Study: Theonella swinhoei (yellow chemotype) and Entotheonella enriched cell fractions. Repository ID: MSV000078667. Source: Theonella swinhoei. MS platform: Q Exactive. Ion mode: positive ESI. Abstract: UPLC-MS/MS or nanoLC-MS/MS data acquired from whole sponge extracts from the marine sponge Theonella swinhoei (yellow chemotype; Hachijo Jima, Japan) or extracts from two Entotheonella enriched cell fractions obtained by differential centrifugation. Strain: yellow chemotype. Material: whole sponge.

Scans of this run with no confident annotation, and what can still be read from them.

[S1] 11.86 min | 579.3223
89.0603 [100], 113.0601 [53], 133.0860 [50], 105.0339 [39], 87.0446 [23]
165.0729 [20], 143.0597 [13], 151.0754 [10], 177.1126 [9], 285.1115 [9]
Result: Small ions: 113.0601 C6H9O2+, 89.0603 C4H9O2+, 87.0446 C4H7O2+. Possible markers: 89.0603 (polyethylene glycol unit).

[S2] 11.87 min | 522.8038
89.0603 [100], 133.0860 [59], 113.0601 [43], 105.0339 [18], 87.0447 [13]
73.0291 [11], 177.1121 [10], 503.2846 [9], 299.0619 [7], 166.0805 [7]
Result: Small ions: 113.0601 C6H9O2+, 89.0603 C4H9O2+, 87.0447 C4H7O2+, 73.0291 C3H5O2+. Possible markers: 89.0603 (polyethylene glycol unit).

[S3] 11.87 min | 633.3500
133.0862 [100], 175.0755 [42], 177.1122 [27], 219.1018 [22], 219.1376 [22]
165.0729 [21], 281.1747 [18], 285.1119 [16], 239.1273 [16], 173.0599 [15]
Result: Not annotated.

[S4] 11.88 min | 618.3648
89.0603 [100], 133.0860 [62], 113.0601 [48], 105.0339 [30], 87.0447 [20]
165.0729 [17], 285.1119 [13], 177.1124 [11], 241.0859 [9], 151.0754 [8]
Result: Small ions: 113.0601 C6H9O2+, 89.0603 C4H9O2+, 87.0447 C4H7O2+. Possible markers: 89.0603 (polyethylene glycol unit).

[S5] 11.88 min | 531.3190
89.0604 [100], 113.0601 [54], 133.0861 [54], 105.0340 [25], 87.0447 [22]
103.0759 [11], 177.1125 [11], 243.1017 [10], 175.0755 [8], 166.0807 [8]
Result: Small ions: 113.0601 C6H9O2+, 103.0759 C5H11O2+, 89.0604 C4H9O2+, 87.0447 C4H7O2+. Possible markers: 89.0604 (polyethylene glycol unit).

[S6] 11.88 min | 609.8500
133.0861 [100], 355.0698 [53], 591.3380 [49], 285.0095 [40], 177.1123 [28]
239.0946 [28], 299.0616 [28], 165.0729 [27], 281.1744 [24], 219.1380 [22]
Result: No annotation.

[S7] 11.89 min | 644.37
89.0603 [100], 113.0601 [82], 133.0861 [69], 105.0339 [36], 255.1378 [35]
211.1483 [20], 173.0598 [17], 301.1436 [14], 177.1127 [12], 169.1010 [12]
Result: Small ions: 113.0601 C6H9O2+, 89.0603 C4H9O2+. Possible markers: 89.0603 (polyethylene glycol unit).

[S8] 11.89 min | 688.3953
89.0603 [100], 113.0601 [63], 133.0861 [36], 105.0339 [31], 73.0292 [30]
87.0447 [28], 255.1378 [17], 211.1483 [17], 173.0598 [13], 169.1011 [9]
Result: Small ions: 113.0601 C6H9O2+, 89.0603 C4H9O2+, 87.0447 C4H7O2+, 73.0292 C3H5O2+. Possible markers: 89.0603 (polyethylene glycol unit).

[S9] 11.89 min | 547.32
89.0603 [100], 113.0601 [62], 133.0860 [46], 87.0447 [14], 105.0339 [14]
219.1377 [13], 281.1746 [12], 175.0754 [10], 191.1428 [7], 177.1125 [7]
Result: Small ions: 113.0601 C6H9O2+, 89.0603 C4H9O2+, 87.0447 C4H7O2+. Possible markers: 89.0603 (polyethylene glycol unit).

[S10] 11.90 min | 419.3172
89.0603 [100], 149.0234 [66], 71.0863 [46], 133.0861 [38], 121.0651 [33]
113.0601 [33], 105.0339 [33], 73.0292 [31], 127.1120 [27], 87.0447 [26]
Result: Small ions: 127.1120 C8H15O+, 121.0651 C8H9O+, 113.0601 C6H9O2+, 89.0603 C4H9O2+, 87.0447 C4H7O2+, 73.0292 C3H5O2+, 71.0863 C5H11+. Possible markers: 89.0603 (polyethylene glycol unit).

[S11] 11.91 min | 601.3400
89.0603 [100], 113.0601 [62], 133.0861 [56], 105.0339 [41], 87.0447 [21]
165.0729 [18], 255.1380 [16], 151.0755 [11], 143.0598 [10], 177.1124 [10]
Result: Small ions: 113.0601 C6H9O2+, 89.0603 C4H9O2+, 87.0447 C4H7O2+. Possible markers: 89.0603 (polyethylene glycol unit).

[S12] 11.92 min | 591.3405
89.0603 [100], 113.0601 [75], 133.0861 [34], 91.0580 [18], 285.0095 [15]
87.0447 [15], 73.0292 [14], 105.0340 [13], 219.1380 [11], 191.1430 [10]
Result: Small ions: 113.0601 C6H9O2+, 89.0603 C4H9O2+, 87.0447 C4H7O2+, 73.0292 C3H5O2+. Possible markers: 89.0603 (polyethylene glycol unit).

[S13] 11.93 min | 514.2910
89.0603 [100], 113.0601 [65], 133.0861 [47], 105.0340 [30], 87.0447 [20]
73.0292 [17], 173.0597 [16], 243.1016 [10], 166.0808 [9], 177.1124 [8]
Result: Small ions: 113.0601 C6H9O2+, 89.0603 C4H9O2+, 87.0447 C4H7O2+, 73.0292 C3H5O2+. Possible markers: 89.0603 (polyethylene glycol unit).

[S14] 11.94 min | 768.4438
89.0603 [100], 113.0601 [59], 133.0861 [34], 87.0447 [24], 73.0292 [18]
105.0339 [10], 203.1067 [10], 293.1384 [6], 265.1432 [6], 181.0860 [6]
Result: Small ions: 113.0601 C6H9O2+, 89.0603 C4H9O2+, 87.0447 C4H7O2+, 73.0292 C3H5O2+. Possible markers: 89.0603 (polyethylene glycol unit).

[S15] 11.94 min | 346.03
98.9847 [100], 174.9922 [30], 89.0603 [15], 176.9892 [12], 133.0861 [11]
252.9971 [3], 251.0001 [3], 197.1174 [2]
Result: Small ions: 89.0603 C4H9O2+. Possible markers: 89.0603 (polyethylene glycol unit).

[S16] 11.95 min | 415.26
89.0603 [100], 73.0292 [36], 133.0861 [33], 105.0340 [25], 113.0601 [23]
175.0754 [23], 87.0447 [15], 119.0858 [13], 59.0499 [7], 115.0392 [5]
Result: Small ions: 119.0858 C9H11+, 113.0601 C6H9O2+, 89.0603 C4H9O2+, 87.0447 C4H7O2+, 73.0292 C3H5O2+, 59.0499 C3H7O+. Possible markers: 89.0603 (polyethylene glycol unit).

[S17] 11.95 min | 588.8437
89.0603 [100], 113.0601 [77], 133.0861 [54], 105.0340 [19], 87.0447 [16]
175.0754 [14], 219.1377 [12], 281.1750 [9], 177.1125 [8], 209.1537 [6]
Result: Small ions: 113.0601 C6H9O2+, 89.0603 C4H9O2+, 87.0447 C4H7O2+. Possible markers: 89.0603 (polyethylene glycol unit).

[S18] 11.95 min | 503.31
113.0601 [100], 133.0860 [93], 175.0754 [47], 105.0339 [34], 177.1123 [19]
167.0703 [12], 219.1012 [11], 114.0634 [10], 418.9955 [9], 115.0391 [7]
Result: Small ions: 115.0391 C5H7O3+, 113.0601 C6H9O2+.

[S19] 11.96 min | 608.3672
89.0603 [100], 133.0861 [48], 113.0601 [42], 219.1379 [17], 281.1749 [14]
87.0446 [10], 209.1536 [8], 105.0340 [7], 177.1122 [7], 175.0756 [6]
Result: Small ions: 113.0601 C6H9O2+, 89.0603 C4H9O2+, 87.0446 C4H7O2+. Possible markers: 89.0603 (polyethylene glycol unit).

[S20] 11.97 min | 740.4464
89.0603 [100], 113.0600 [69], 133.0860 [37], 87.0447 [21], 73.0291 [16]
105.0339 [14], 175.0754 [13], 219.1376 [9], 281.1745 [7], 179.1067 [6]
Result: Small ions: 113.0600 C6H9O2+, 89.0603 C4H9O2+, 87.0447 C4H7O2+, 73.0291 C3H5O2+. Possible markers: 89.0603 (polyethylene glycol unit).

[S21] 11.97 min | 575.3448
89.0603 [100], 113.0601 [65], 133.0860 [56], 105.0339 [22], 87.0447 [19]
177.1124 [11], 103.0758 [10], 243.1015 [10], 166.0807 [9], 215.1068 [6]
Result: Small ions: 113.0601 C6H9O2+, 103.0758 C5H11O2+, 89.0603 C4H9O2+, 87.0447 C4H7O2+. Possible markers: 89.0603 (polyethylene glycol unit).

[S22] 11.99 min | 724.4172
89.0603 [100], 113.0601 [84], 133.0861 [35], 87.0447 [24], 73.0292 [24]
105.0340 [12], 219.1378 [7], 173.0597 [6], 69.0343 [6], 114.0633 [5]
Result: Small ions: 113.0601 C6H9O2+, 89.0603 C4H9O2+, 87.0447 C4H7O2+, 73.0292 C3H5O2+, 69.0343 C4H5O+. Possible markers: 89.0603 (polyethylene glycol unit).

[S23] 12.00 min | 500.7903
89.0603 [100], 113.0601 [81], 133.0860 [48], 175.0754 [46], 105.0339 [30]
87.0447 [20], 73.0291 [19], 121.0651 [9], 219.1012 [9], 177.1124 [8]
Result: Small ions: 121.0651 C8H9O+, 113.0601 C6H9O2+, 89.0603 C4H9O2+, 87.0447 C4H7O2+, 73.0291 C3H5O2+. Possible markers: 89.0603 (polyethylene glycol unit).

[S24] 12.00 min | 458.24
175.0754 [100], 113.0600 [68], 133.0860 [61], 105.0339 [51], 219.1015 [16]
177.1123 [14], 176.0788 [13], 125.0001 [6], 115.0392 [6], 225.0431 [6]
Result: Small ions: 115.0392 C5H7O3+, 113.0600 C6H9O2+.

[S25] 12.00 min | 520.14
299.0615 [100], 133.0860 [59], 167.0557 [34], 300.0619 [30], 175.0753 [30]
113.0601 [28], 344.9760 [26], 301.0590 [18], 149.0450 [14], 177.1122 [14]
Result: Reads as siloxane background ion.

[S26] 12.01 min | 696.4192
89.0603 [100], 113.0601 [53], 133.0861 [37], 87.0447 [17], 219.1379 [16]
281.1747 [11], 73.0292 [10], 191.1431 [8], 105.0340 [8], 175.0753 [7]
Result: Small ions: 113.0601 C6H9O2+, 89.0603 C4H9O2+, 87.0447 C4H7O2+, 73.0292 C3H5O2+. Possible markers: 89.0603 (polyethylene glycol unit).

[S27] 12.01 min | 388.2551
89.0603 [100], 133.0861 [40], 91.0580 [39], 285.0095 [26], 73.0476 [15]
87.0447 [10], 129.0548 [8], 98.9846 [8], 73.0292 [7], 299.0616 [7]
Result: Small ions: 129.0548 C6H9O3+, 89.0603 C4H9O2+, 87.0447 C4H7O2+, 73.0292 C3H5O2+. Possible markers: 89.0603 (polyethylene glycol unit).

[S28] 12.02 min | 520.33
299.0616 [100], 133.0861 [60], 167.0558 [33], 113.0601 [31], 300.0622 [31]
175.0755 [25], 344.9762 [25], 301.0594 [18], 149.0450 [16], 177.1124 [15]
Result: Reads as siloxane background ion.

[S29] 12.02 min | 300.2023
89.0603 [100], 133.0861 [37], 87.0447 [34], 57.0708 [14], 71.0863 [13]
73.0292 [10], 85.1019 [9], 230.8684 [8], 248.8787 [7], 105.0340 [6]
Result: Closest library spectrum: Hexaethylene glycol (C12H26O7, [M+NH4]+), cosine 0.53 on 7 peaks; too weak to name it. Small ions: 89.0603 C4H9O2+, 87.0447 C4H7O2+, 85.1019 C6H13+, 73.0292 C3H5O2+, 71.0863 C5H11+. Possible markers: 89.0603 (polyethylene glycol unit).

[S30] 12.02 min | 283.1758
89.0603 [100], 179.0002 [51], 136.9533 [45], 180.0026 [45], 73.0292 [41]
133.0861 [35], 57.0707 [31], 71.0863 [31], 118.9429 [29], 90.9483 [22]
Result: Small ions: 89.0603 C4H9O2+, 73.0292 C3H5O2+, 71.0863 C5H11+. Possible markers: 89.0603 (polyethylene glycol unit).
